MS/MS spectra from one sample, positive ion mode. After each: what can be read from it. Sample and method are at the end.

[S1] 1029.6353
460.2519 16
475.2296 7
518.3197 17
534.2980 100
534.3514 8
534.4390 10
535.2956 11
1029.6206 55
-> Best ion formula, uncertain: C48H100KN2O14P2+. Another ion of the same compound would help confirm this. Some main peaks are unassigned, so the spectrum may be mixed. Eluted at 3.6 min.

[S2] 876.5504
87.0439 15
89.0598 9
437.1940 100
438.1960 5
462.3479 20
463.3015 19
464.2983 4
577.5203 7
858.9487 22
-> Small ions: 89.0598 C4H9O2+, 87.0439 C4H7O2+. Eluted at 2.7 min.

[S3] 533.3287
265.1937 15
412.9884 13
454.8607 8
462.2660 100 C26H40NO4S+
463.2694 7
480.1246 12
480.2730 28
480.3100 5
498.2843 18
515.8011 9
516.2966 31 C26H46NO7S+
-> Tentatively Taurocholic acid, CC(CCC(=O)NCCS(=O)(=O)O)C1CCC2C3C(O)CC4CC(O)CCC4(C)C3CC(O)C12C or a related isomer (C26H45NO7S, [M+NH4]+). Estimated probability 0.67. Eluted at 1.3 min.
Ranked candidates for C26H45NO7S [M+NH4]+: Taurocholic acid, CC(CCC(=O)NCCS(=O)(=O)O)C1CCC2C3C(O)CC4CC(O)CCC4(C)C3CC(O)C12C, p=0.20; CC(CCC(=O)NCCS(=O)(=O)O)C1CCC2C3C(O)CC4CC(O)CCC4(C)C3(O)CCC12C, p=0.03; none of these, p=0.77

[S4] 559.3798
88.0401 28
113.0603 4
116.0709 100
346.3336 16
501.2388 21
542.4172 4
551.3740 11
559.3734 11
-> Small ions: 116.0709 C5H10NO2+, 88.0401 C3H6NO2+. Eluted at 3.5 min.

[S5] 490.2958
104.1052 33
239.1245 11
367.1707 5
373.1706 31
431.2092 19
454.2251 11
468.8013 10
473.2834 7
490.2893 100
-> Best ion formula, uncertain: C22H46NNaO7P+. A better scan would help confirm this. Eluted at 3.2 min.

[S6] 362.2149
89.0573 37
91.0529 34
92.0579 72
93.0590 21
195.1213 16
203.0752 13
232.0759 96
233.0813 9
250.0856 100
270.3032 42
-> Tentatively Octocrylene, CCCCC(CC)COC(=O)C(C#N)=C(c1ccccc1)c1ccccc1 (C24H27NO2, [M+H]+). Eluted at 3.6 min.

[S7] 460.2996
133.0855 27 C6H13O3+
191.1068 4 C12H15O2+
195.1254 15 C11H17NO2+•
257.2463 6 C16H33O2+
363.3101 100 C20H43O5+
364.3126 16
-> Tentatively CCCCCCCCCCCCOCCOCCOCCOCCOS(=O)(=O)O or a related isomer (C20H42O8S, [M+NH4]+). Class: Organic sulfuric acids and derivatives. Estimated probability 0.62. Eluted at 3.1 min.
Ranked candidates for C20H42O8S [M+NH4]+: CCCCCCCCCCCCOCCOCCOCCOCCOS(=O)(=O)O, p=0.62; none of these, p=0.38

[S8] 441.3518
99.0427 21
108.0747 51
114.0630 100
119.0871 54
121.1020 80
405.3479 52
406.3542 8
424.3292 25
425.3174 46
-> Best ion formula, uncertain: C28H45N2O2+. Eluted at 2.7 min.

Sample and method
Mass spectrometer: 6560 Q-TOF LC/MS
Study design: Untargeted LC-HRMS lipidomics platform applied to zebrafish liver tissue.
Run type: pooled QC
Study: Lipidomics of zebrafish liver tissues
MassIVE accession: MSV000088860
